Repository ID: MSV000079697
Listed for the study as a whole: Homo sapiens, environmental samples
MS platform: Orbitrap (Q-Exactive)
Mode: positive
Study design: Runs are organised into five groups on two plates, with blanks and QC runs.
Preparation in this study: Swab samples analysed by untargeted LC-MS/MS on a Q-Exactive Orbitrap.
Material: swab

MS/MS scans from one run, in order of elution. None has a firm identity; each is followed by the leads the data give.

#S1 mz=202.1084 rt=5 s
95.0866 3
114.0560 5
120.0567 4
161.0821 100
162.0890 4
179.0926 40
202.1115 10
Composition C10H12N5+; not identified further. A better scan would help confirm this.
Fragment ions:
161.0821 C8H9N4+ loss of C2H3N
202.1115 C10H12N5+ precursor

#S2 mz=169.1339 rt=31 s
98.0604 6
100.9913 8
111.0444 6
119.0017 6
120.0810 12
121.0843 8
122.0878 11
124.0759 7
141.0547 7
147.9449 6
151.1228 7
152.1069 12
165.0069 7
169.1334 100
Best ion formula, uncertain: C9H17N2O+. This spectrum alone may not be enough to confirm it.

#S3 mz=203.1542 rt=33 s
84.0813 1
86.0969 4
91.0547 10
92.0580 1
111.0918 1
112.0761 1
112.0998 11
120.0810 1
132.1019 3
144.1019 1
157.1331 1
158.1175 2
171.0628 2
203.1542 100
C13H19N2+; most likely C13H18N2 as [M+H]+. No structure assigned.
Fragment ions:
84.0813 C5H10N+
86.0969 C5H12N+
91.0547 C7H7+
111.0918 C6H11N2+ loss of C7H8
120.0810 C8H10N+ loss of C5H9N
203.1542 C13H19N2+ precursor

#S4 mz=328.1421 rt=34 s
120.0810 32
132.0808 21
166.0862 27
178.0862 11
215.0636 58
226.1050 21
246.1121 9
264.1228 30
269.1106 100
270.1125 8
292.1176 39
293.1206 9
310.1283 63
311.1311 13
By mass alone: 132.0808 C9H10N+, 120.0810 C8H10N+.

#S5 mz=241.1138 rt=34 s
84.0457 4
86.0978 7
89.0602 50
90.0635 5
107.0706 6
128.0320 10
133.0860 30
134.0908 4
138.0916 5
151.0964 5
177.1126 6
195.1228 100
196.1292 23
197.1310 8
Unassigned.

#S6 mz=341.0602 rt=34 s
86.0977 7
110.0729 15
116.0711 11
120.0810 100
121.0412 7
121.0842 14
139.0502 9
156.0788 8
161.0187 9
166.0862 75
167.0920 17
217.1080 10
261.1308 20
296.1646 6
By mass alone: 139.0502 C6H7N2O2+, 120.0810 C8H10N+, 116.0711 C5H10NO2+.

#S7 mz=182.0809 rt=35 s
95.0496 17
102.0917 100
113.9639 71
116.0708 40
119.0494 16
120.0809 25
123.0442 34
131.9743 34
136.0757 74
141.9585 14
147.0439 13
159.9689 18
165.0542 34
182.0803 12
C9H12NO3+; most likely C9H11NO3 as [M+H]+. No structure assigned.
Chance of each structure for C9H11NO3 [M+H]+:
26% Tyrosine, NC(Cc1ccc(O)cc1)C(=O)O
6% o-Tyrosine, NC(Cc1ccccc1O)C(=O)O
3% 3-Hydroxyphenylalanine, NC(Cc1cccc(O)c1)C(=O)O
65% none of these
Fragment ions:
95.0496 C6H7O+ loss of C3H5NO2
116.0708 C5H10NO2+ loss of C4H2O
119.0494 C8H7O+ loss of CH5NO2
120.0809 C8H10N+ loss of CH2O3
123.0442 C7H7O2+ loss of C2H5NO
136.0757 C8H10NO+ loss of CH2O2
147.0439 C9H7O2+ loss of H2O + NH3
165.0542 C9H9O3+ loss of NH3
182.0803 C9H12NO3+ precursor

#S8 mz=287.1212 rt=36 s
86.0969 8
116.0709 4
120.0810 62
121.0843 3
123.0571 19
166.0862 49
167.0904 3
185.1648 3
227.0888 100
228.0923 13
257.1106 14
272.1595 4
Best ion formula, uncertain: C10H20N2NaO6+. This ion alone may not settle the call.
Fragment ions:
86.0969 C5H12N+
120.0810 C8H10N+
166.0862 C9H12NO2+
227.0888 C9H16NaO5+ loss of CH4N2O
257.1106 C9H18N2NaO5+ loss of CH2O

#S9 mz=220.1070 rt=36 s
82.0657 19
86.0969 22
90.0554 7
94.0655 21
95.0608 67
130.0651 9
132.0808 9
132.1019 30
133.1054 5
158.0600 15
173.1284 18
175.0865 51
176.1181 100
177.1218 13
C11H14N3O2+; most likely C11H13N3O2 as [M+H]+. No structure assigned.
Fragment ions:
82.0657 C5H8N+
90.0554 C3H8NO2+
94.0655 C6H8N+
95.0608 C5H7N2+
130.0651 C9H8N+ loss of C2H6N2O2
132.0808 C9H10N+ loss of C2H4N2O2
158.0600 C10H8NO+ loss of CH6N2O
175.0865 C10H11N2O+ loss of CH3NO
176.1181 C10H14N3+ loss of CO2

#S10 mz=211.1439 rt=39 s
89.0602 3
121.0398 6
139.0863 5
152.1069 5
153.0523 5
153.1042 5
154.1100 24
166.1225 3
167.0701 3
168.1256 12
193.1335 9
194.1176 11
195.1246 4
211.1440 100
C11H19N2O2+; most likely C11H18N2O2 as [M+H]+. No structure assigned.
Fragment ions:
139.0863 C7H11N2O+ loss of C4H8O
152.1069 C9H14NO+ loss of C2H5NO
166.1225 C10H16NO+ loss of CH3NO
193.1335 C11H17N2O+ loss of H2O
194.1176 C11H16NO2+ loss of NH3
211.1440 C11H19N2O2+ precursor

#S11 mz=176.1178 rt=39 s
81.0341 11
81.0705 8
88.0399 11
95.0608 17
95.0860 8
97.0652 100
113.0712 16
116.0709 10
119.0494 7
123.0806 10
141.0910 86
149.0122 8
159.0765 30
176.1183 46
Best ion formula, uncertain: C10H14N3+. A better scan would help confirm this. Much of the strong signal is not assigned to this ion.

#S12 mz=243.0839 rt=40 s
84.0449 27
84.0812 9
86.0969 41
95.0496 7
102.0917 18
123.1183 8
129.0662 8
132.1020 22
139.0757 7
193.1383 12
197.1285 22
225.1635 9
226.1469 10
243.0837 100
By mass alone: 84.0812 C5H10N+, 84.0449 C4H6NO+.

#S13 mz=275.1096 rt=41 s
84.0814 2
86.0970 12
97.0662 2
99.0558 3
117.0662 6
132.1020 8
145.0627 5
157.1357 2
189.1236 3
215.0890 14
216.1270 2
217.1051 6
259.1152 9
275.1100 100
Precursor loses C2H4O2 to 215.0890.

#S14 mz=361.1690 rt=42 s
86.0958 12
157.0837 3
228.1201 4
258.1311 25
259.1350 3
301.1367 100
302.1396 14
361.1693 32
Tentative formulas, best first: C18H25N4O2S+ (score 0.15, explains 57%).

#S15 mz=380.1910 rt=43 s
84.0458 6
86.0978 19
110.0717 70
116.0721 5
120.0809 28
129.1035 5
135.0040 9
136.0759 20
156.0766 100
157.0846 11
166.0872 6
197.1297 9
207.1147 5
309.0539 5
Best ion formula, uncertain: C17H26N5O5+.
Chance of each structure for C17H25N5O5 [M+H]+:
12% CCC(C)C(NC(=O)C1CCC(=O)N1)C(=O)NC(Cc1cnc[nH]1)C(=O)O (in silico)
88% none of these
Fragment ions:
110.0717 C5H8N3+
120.0809 C8H10N+
129.1035 C6H13N2O+
135.0040 C2H3N2O5+
136.0759 C8H10NO+
156.0766 C6H10N3O2+
166.0872 C9H12NO2+
197.1297 C10H17N2O2+

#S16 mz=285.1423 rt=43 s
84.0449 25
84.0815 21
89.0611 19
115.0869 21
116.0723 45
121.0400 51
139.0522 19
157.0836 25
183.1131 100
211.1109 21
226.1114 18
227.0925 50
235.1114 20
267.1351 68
By mass alone: 115.0869 C5H11N2O+, 84.0815 C5H10N+, 84.0449 C4H6NO+.

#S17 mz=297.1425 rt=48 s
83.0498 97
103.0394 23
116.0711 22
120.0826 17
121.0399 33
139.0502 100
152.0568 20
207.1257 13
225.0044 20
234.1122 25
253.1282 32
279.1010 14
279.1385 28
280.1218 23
By mass alone: 139.0502 C6H7N2O2+, 116.0711 C5H10NO2+, 103.0394 C4H7O3+, 83.0498 C5H7O+.

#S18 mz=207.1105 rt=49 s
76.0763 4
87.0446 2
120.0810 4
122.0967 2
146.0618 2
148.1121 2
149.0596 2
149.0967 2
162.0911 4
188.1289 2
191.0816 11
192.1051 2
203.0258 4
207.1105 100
Composition C9H16N2NaO2+; not identified further. This ion alone may not settle the call.

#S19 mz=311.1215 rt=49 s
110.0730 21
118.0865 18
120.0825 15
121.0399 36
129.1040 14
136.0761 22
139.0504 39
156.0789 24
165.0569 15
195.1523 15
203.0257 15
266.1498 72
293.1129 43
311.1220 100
Precursor loses H2O to 293.1129. By mass alone: 139.0504 C6H7N2O2+, 136.0761 C8H10NO+, 118.0865 C5H12NO2+.

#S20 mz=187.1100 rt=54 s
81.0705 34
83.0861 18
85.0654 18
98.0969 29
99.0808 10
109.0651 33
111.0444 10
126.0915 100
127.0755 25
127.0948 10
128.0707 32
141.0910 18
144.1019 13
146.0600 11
By mass alone: 111.0444 C6H7O2+, 109.0651 C7H9O+, 99.0808 C6H11O+, 98.0969 C6H12N+, 85.0654 C5H9O+, 83.0861 C6H11+, 81.0705 C6H9+.

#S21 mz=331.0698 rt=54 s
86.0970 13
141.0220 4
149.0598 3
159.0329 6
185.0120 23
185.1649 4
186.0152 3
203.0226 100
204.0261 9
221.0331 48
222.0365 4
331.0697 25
Precursor loses C6H10O4 to 185.0120. By mass alone: 86.0970 C5H12N+. Tentative formulas, best first: C11H15N4O6S+ (score 0.08, explains 77%).

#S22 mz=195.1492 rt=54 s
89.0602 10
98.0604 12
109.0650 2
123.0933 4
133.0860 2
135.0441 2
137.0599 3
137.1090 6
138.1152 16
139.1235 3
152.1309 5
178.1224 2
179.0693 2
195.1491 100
Composition C11H19N2O+; not identified further. A better scan would help confirm this.
Fragment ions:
98.0604 C5H8NO+ loss of C6H11N
109.0650 C7H9O+ loss of C4H10N2
139.1235 C8H15N2+ loss of C3H4O
178.1224 C11H16NO+ loss of NH3
195.1491 C11H19N2O+ precursor

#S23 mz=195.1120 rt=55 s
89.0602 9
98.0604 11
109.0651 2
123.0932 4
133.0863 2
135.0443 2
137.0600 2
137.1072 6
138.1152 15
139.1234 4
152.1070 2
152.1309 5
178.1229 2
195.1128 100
Best ion formula, uncertain: C10H15N2O2+. A better scan would help confirm this.
Fragment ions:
98.0604 C5H8NO+ loss of C5H7NO
109.0651 C7H9O+ loss of C3H6N2O
135.0443 C8H7O2+ loss of C2H8N2
137.0600 C8H9O2+ loss of C2H6N2
137.1072 C8H13N2+ loss of C2H2O2
139.1234 C8H15N2+ loss of C2O2
152.1070 C9H14NO+ loss of HNCO
195.1128 C10H15N2O2+ precursor

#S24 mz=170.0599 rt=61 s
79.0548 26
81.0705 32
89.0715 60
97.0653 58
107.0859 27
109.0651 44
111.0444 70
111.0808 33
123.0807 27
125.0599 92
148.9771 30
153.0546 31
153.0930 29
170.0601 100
Composition C11H8NO+; not identified further. This ion alone may not settle the call. Much of the strong signal is not assigned to this ion.

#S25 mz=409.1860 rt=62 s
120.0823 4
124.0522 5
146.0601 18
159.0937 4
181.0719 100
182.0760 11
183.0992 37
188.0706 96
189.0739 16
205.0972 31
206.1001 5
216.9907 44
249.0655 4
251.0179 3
[2M+H]+ of C11H12N2O2, probably Tryptophan, NC(Cc1c[nH]c2ccccc12)C(=O)O. This ion alone may not settle the call.
Fragment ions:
146.0601 C9H8NO+
181.0719 C7H9N4O2+
188.0706 C11H10NO2+ from *C(Cc1c[nH]c2ccccc12)C(=O)O
205.0972 C11H13N2O2+
249.0655 C15H9N2O2+

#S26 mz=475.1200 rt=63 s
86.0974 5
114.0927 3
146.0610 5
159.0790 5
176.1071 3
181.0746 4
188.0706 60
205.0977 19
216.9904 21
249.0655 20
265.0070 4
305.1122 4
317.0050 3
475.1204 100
Composition C21H24NaO11+; not identified further. This ion alone may not settle the call.

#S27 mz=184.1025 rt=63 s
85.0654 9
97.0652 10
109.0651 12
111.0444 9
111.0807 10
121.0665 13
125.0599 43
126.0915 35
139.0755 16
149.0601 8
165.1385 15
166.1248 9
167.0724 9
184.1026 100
Unassigned.

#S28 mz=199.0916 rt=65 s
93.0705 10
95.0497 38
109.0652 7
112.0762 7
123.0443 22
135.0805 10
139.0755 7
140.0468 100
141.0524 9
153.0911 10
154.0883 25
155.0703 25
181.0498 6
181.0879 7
By mass alone: 135.0805 C9H11O+, 112.0762 C6H10NO+, 109.0652 C7H9O+, 95.0497 C6H7O+, 93.0705 C7H9+.

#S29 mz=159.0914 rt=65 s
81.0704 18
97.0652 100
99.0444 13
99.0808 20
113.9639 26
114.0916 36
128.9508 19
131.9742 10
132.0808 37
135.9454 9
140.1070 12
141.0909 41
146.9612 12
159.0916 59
Best ion formula, uncertain: C10H11N2+. A better scan would help confirm this. Much of the strong signal is not assigned to this ion.
